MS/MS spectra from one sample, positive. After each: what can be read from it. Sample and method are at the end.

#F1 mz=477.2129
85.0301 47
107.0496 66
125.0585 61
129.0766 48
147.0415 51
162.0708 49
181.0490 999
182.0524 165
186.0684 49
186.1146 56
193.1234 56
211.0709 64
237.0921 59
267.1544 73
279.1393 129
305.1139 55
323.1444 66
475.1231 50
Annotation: Ion formula probably C25H33O9+. A better scan would help confirm this. Estimated probability 0.68. RT = 173 s.
Fragment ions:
- 107.0496 C7H7O+
- 181.0490 C9H9O4+
- 193.1234 C12H17O2+
- 237.0921 C16H13O2+
- 279.1393 C19H19O2+

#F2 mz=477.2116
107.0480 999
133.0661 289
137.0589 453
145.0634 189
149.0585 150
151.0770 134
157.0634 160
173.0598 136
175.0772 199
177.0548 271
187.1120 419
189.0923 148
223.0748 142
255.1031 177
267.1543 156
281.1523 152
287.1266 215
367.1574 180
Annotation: The ion is C25H33O9+. A better scan would help confirm this. RT = 190 s

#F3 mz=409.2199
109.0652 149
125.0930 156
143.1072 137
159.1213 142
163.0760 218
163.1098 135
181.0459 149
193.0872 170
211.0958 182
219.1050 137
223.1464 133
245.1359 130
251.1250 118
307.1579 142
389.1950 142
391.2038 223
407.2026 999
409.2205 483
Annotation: Small ions: 143.1072 C8H15O2+, 109.0652 C7H9O+. Formula: undetermined. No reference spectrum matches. RT = 205 s

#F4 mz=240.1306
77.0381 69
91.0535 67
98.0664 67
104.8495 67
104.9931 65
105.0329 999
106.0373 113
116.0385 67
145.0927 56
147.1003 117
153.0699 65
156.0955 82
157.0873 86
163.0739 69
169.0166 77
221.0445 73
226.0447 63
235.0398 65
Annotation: Formula: undetermined. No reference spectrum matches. RT = 245 s

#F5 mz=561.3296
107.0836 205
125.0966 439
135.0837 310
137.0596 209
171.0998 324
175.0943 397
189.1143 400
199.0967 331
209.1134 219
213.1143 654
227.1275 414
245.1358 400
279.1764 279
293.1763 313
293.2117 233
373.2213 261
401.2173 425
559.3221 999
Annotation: Ion formula probably C28H49O11+. A better scan would help confirm this. Much of the strong signal is not assigned to this ion. RT = 300 s

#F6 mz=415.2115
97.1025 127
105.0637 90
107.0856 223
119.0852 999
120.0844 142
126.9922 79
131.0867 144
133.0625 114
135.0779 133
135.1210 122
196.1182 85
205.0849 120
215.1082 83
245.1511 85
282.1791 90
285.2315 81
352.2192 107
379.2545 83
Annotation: Ion formula probably C24H31O6+. Estimated probability 0.55. RT = 312 s.
Fragment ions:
- 107.0856 C8H11+
- 119.0852 C9H11+
- 205.0849 C12H13O3+

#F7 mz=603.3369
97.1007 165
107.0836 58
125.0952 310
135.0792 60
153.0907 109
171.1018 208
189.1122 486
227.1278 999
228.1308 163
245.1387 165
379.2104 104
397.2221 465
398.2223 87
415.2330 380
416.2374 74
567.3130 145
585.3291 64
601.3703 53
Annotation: Ion formula probably C30H51O12+. RT = 316 s.
Fragment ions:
- 97.1007 C7H13+
- 125.0952 C8H13O+
- 153.0907 C9H13O2+
- 171.1018 C9H15O3+
- 189.1122 C9H17O4+
- 227.1278 C12H19O4+
- 245.1387 C12H21O5+
- 379.2104 C21H31O6+
- 397.2221 C21H33O7+
- 415.2330 C21H35O8+
- 567.3130 C30H47O10+ loss of 2 H2O
- 585.3291 C30H49O11+ loss of H2O

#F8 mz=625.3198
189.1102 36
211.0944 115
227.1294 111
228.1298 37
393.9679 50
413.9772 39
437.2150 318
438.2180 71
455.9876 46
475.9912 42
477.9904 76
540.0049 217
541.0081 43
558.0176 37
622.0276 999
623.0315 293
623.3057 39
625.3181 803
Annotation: The ion is C30H50NaO12+. This ion alone may not settle the call. Much of the strong signal is not assigned to this ion. RT = 317 s

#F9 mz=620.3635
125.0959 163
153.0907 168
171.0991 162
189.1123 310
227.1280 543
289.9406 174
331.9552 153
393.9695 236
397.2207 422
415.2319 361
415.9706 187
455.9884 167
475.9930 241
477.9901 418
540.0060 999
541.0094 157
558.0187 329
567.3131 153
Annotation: The ion is C30H54NO12+. Much of the strong signal is not assigned to this ion. RT = 318 s

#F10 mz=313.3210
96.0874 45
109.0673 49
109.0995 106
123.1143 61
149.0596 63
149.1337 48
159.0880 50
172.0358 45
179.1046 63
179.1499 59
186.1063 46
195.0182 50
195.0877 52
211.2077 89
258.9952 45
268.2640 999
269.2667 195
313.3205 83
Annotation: Likely formula C19H40N2O ([M+H]+, ion C19H41N2O+). A better scan would help confirm this. Estimated probability 0.75. RT = 329 s.
Fragment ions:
- 268.2640 C17H34NO+ loss of C2H7N
- 313.3205 C19H41N2O+ precursor

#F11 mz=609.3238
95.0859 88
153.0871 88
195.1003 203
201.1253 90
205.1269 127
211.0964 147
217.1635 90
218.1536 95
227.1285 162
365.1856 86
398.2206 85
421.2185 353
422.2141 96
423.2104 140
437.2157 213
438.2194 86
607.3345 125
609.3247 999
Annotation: Ion formula probably C30H50NaO11+. RT = 333 s.
Fragment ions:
- 95.0859 C7H11+
- 195.1003 C9H16NaO3+
- 201.1253 C12H18NaO+
- 211.0964 C11H15O4+
- 227.1285 C12H19O4+
- 421.2185 C21H34NaO7+
- 609.3247 C30H50NaO11+ precursor

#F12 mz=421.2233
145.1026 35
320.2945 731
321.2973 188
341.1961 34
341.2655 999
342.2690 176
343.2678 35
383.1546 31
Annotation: [M+Na]+ of C18H38O7S; a weak lead is 2-[2-(2-dodecoxyethoxy)ethoxy]ethyl hydrogen sulfate, CCCCCCCCCCCCOCCOCCOCCOS(=O)(=O)O or something close to it. Much of the strong signal is not assigned to this ion. RT = 351 s

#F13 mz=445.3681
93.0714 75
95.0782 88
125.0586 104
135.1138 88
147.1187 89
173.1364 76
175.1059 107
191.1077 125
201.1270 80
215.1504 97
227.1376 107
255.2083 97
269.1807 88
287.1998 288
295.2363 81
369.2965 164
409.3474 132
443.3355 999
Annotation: Ion formula probably C29H49O3+. Much of the strong signal is not assigned to this ion. RT = 389 s

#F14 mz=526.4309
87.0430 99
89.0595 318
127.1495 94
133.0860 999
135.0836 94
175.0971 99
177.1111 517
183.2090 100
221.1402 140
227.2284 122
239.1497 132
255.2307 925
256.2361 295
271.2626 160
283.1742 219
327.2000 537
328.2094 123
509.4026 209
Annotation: Ion formula probably C27H60NO8+. Estimated probability 0.57. RT = 401 s.
Fragment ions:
- 175.0971 C8H15O4+
- 239.1497 C10H23O6+
- 255.2307 C16H31O2+
- 271.2626 C17H35O2+
- 283.1742 C12H27O7+
- 327.2000 C14H31O8+
- 509.4026 C27H57O8+ loss of NH3

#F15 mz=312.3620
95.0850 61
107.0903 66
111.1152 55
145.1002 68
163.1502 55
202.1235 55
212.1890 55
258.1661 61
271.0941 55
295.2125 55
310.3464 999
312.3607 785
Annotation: The ion is C21H46N+. RT = 406 s

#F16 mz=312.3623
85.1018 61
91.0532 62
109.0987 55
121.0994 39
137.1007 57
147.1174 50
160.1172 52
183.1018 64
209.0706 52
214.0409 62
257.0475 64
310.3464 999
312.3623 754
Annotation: Ion formula probably C21H46N+. RT = 407 s

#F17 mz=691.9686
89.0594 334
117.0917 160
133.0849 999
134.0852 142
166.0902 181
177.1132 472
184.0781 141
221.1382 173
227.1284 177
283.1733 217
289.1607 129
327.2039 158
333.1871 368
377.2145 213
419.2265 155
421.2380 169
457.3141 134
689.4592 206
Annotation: Small ions: 117.0917 C6H13O2+, 89.0594 C4H9O2+. Often a marker: 89.0594 (polyethylene glycol unit); isomers are possible. Formula: undetermined. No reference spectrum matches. RT = 448 s

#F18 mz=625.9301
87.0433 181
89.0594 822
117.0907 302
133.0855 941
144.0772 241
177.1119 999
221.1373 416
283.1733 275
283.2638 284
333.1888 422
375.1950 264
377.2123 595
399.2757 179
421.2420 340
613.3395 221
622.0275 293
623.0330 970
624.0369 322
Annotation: Small ions: 89.0594 C4H9O2+, 87.0433 C4H7O2+. Often a marker: 89.0594 (polyethylene glycol unit); isomers are possible. Formula: undetermined. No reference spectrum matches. RT = 451 s

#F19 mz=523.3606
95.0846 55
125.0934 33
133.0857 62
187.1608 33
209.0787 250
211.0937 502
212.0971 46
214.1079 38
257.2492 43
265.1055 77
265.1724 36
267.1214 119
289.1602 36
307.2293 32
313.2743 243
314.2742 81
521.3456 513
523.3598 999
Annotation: The ion is C28H52NaO7+. A better scan would help confirm this. Estimated probability 0.98. RT = 459 s.
Fragment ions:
- 95.0846 C7H11+
- 125.0934 C6H14NaO+
- 209.0787 C9H14NaO4+
- 211.0937 C9H16NaO4+
- 257.2492 C16H33O2+
- 313.2743 C19H37O3+
- 523.3598 C28H52NaO7+ precursor

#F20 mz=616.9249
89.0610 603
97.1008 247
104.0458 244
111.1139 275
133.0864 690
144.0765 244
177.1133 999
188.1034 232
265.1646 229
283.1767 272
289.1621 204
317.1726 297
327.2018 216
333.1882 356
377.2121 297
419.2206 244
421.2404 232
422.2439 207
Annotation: Small ions: 144.0765 C5H10N3O2+, 133.0864 C6H13O3+, 97.1008 C7H13+. Often a marker: 133.0864 (polyethylene glycol unit); isomers are possible. Formula: undetermined. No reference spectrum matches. RT = 466 s

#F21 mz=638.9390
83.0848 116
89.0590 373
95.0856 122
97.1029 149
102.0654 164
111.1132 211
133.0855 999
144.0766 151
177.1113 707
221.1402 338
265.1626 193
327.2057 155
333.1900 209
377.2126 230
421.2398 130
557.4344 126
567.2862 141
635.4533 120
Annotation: Small ions: 102.0654 C3H8N3O+, 95.0856 C7H11+, 89.0590 C4H9O2+, 83.0848 C6H11+. Often a marker: 89.0590 (polyethylene glycol unit); isomers are possible. Formula: undetermined. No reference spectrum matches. RT = 466 s

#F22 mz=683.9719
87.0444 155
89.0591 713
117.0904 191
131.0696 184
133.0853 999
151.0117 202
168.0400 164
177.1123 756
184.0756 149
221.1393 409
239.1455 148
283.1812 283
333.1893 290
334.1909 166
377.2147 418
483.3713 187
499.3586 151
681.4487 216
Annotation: Small ions: 168.0400 C6H6N3O3+, 89.0591 C4H9O2+, 87.0444 C4H7O2+. Often a marker: 89.0591 (polyethylene glycol unit); isomers are possible. Formula: undetermined. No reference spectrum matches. RT = 467 s

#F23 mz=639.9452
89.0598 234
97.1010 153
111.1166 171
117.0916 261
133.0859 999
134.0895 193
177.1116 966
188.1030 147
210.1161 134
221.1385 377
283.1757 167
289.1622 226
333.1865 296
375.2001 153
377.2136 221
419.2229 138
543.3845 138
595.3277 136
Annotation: Small ions: 117.0916 C6H13O2+, 111.1166 C8H15+, 97.1010 C7H13+, 89.0598 C4H9O2+. Often a marker: 89.0598 (polyethylene glycol unit); isomers are possible. Formula: undetermined. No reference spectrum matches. RT = 467 s

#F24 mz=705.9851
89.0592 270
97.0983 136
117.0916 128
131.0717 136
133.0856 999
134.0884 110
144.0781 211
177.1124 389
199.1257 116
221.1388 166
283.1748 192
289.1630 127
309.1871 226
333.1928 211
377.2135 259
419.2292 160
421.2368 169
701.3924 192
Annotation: Small ions: 117.0916 C6H13O2+, 89.0592 C4H9O2+. Often a marker: 89.0592 (polyethylene glycol unit); isomers are possible. Formula: undetermined. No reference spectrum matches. RT = 467 s

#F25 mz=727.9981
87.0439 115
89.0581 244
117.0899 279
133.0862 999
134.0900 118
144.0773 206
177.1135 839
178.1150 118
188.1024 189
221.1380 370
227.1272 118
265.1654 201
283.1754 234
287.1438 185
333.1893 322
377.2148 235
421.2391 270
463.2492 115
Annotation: Small ions: 87.0439 C4H7O2+. Formula: undetermined. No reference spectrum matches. RT = 469 s

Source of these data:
Species: Homo sapiens
Mass spectrometer: maXis
Preparation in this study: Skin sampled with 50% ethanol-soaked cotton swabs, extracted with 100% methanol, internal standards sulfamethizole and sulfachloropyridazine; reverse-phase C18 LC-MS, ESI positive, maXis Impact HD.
Sample: clinical group: transplant recipients, chronic illness; extract: methanol 100%; method: reverse phase C18, ESI positive, maXis Impact HD; material: hand skin swab; time: lab visit; treatment: immunosuppressant therapy after organ transplant; side: Right
Study: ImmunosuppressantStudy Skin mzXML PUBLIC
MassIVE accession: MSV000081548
